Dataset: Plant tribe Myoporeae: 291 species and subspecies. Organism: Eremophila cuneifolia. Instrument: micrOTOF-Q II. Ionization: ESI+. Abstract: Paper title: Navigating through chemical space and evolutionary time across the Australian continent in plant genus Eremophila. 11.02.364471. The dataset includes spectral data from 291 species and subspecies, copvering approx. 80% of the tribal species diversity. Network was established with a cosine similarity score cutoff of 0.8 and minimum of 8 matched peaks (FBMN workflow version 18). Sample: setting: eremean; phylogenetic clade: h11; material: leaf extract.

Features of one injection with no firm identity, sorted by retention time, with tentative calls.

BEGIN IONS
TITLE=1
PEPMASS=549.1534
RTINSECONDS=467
85.0282 6 C4H5O2+
163.0436 7
177.0546 18 C10H9O3+
178.0717 5
255.0639 100 C15H11O4+
256.0673 24
336.1201 5
END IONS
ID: C26H29O13+; most likely C26H28O13 as [M+H]+. No structure assigned. (p = 0.74)

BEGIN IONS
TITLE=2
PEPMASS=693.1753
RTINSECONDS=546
163.0394 24 C9H7O3+
177.0548 100 C10H9O3+
178.0574 12
271.2065 4
299.1940 6
317.2052 6
END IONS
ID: [M+H]+ of C35H32O15; a weak lead is COc1cc(C=CC(=O)OC2C(OC(=O)C=Cc3ccc(O)c(O)c3)CC(O)(C(=O)O)CC2OC(=O)C=Cc2ccc(O)c(O)c2)ccc1O or something close to it. Class: Organooxygen compounds. (p = 0.52).
Possible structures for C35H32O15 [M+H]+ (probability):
- COc1cc(C=CC(=O)OC2C(OC(=O)C=Cc3ccc(O)c(O)c3)CC(O)(C(=O)O)CC2OC(=O)C=Cc2ccc(O)c(O)c2)ccc1O, p=0.36
- COc1cc(C=CC(=O)OC2CC(O)(C(=O)O)CC(OC(=O)C=Cc3ccc(O)c(O)c3)C2OC(=O)C=Cc2ccc(O)c(O)c2)ccc1O (in silico), p=0.09
- other, p=0.55

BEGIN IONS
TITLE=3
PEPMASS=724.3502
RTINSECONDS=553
141.0975 7
149.0939 38
167.0735 7
167.1092 35
177.0539 100 C10H9O3+
178.0515 5 C9H8NO3+
179.0621 7
195.0628 6 C10H11O4+
293.1577 9 C13H25O7+
311.1500 54 C16H23O6+
312.1518 9
313.1510 6 C12H25O9+
329.1574 25 C16H25O7+
330.1590 7
339.1066 10 C16H19O8+
343.1546 26 C20H23O5+
361.1833 9
375.1557 6 C24H23O4+
532.2408 6 C24H38NO12+
END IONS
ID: Best ion formula, uncertain: C36H54NO14+. (p = 0.51)

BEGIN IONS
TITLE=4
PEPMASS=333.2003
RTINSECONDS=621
71.0473 31 C4H7O+
81.0677 5
95.0866 7 C7H11+
117.0724 7
119.0846 8 C9H11+
121.0986 16
122.0998 6
127.1115 65 C8H15O+
128.1155 11
131.0475 12 C9H7O+
131.0856 12 C10H11+
143.0846 10 C11H11+
145.0668 9
145.0985 14
147.0802 8 C10H11O+
157.0983 11
159.0775 13
171.0772 5
173.1312 16 C13H17+
183.1175 11 C14H15+
185.1371 7
187.0811 6
189.0890 10 C12H13O2+
189.1261 5 C13H17O+
189.1684 6
199.1084 6
201.1267 5 C14H17O+
211.1115 8
227.1409 7 C16H19O+
229.1215 8 C15H17O2+
257.1533 100 C17H21O2+ (C3H8O2 lost)
258.1531 26
269.1864 8
297.1824 9 C20H25O2+ (2 H2O lost)
315.1948 82 C20H27O3+ (H2O lost)
316.1971 21
END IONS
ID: Best ion formula, uncertain: C20H29O4+. (p = 0.79)

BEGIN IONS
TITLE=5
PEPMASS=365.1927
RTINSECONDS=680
71.0489 13 C4H7O+
107.0796 7
109.0996 5 C8H13+
119.0842 9 C9H11+
127.1171 21
137.0275 5
161.0704 6
163.0409 6
163.0739 8 C10H11O2+
177.0599 9
189.0546 21 C11H9O3+
199.1133 5 C14H15O+
201.0756 9 C9H13O5+
203.0688 11 C12H11O3+
205.0429 7
207.0669 13 C11H11O4+
217.1064 5 C10H17O5+
219.0771 17
223.1403 5
225.0798 6
231.1020 14 C14H15O3+
241.1228 14
243.1017 23
249.1071 17
259.1302 7 C16H19O3+
261.1110 17 C15H17O4+
262.1285 6
271.1277 6
277.1478 8
285.1846 6 C19H25O2+ (CH4O4 lost)
299.2039 5
311.1750 14
329.1759 100 C20H25O4+ (2 H2O lost)
330.1815 14
347.1836 89 C20H27O5+ (H2O lost)
348.1858 22
END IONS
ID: Best ion formula, uncertain: C20H29O6+. (p = 0.52)

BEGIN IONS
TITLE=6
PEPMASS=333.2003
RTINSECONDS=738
71.0492 13 C4H7O+
127.1123 40 C8H15O+
131.0496 5 C9H7O+
257.1520 69 C17H21O2+ (C3H8O2 lost)
258.1566 12
315.1954 100 C20H27O3+ (H2O lost)
316.1975 27
END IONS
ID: C20H29O4+; most likely C20H28O4 as [M+H]+. No structure assigned. (p = 0.70)

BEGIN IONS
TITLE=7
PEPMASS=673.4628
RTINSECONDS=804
131.0858 5 C10H11+
145.1014 5 C11H13+
255.2107 30 C19H27+
256.2132 6
273.2207 100 C19H29O+
274.2245 21
301.2160 80 C20H29O2+
302.2193 17
319.2260 80 C20H31O3+
320.2300 17
END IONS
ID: Best ion formula, uncertain: C40H65O8+. A better scan would help confirm this. (p = 0.87)

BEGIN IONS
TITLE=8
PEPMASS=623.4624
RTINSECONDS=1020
105.0695 12 C8H9+
107.0741 9
127.1095 19
131.0884 25
132.0931 8
133.1052 13
143.1029 8
145.1019 31 C11H13+
157.1176 13
159.1194 31
161.1231 8
171.1188 22
173.1346 10
187.1550 22
199.1435 39 C10H19N2O2+
201.1630 15 C15H21+
213.1623 36 C16H21+
215.1804 49 C16H23+
216.1770 15 C15H22N+
255.2111 47 C19H27+
256.2099 14
269.2240 60
270.2303 19
273.2220 100 C19H29O+
274.2231 21
287.2351 64
288.2360 14
301.2220 24
302.2167 11
319.2285 10 C20H31O3+
587.4409 48 C35H59N2O5+ (2 H2O lost)
588.4433 44
588.5410 10
605.4490 87 C35H61N2O6+ (H2O lost)
606.4739 36
623.4612 39 C35H63N2O7+ (precursor)
END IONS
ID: Best ion formula, uncertain: C35H63N2O7+. (p = 0.54)

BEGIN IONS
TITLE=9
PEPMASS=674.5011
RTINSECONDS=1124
67.0542 5 C5H7+
127.1088 6
145.0972 16
147.0803 5 C10H11O+
159.1130 9
191.1281 5 C9H19O4+
199.1541 6
207.1352 6
255.2100 31 C19H27+
256.2058 15 C18H26N+
257.2162 8
271.1966 5
273.2190 81 C19H29O+
274.2251 7
275.2705 6 C20H35+
285.2207 18 C20H29O+
299.2004 7 C20H27O2+
301.2164 100 C20H29O2+
302.2151 15
303.2297 20 C20H31O2+
316.2065 5 C23H26N+
318.2020 5
319.2273 63 C20H31O3+
320.2250 9 C19H30NO3+
321.2490 7
323.1797 7 C25H23+
337.2047 7
349.2327 5
366.2521 6 C17H36NO7+
585.4243 9 C40H57O3+ (H11NO4 lost)
603.4316 38 C36H59O7+ (C4H9N lost)
604.4446 24
605.4270 8
619.4266 6
620.4324 11
621.4469 15 C40H61O5+ (2 H2O + NH3 lost)
END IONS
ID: Best ion formula, uncertain: C40H68NO7+. (p = 0.55)

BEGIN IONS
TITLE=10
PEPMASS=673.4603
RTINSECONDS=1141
127.1107 5 C8H15O+
131.0851 5 C10H11+
145.1017 5 C11H13+
255.2094 27 C19H27+
273.2210 77 C19H29O+
274.2260 13
301.2157 100 C20H29O2+
302.2191 25
319.2261 70 C20H31O3+
320.2305 14
END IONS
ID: Best ion formula, uncertain: C40H65O8+. A better scan would help confirm this. (p = 0.77)

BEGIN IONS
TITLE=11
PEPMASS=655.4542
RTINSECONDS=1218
127.1061 6
131.0845 11 C10H11+
141.1166 6
143.0862 10 C11H11+
145.1040 17
159.1144 6
171.1082 6
189.0907 5 C12H13O2+
190.0977 8
199.1562 11
201.1687 7
255.2081 51 C19H27+
256.2151 12
273.2199 100 C19H29O+
274.2269 17
275.2436 5
299.2021 7 C20H27O2+
301.2154 57 C20H29O2+
301.2838 8
302.1702 6
302.2213 13
303.2167 5 C16H31O5+
303.3462 7
319.2204 26
320.2276 10
451.3260 6
500.4302 6
505.3796 5 C38H49+
573.4242 12 C39H57O3+ (CH6O4 lost)
591.4366 19 C39H59O4+ (CH2O2 + H2O lost)
619.4355 27 C40H59O5+ (2 H2O lost)
620.4252 11
635.4250 8
637.4373 19
637.5308 5
638.4532 6
END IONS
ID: Best ion formula, uncertain: C40H63O7+. (p = 0.54)
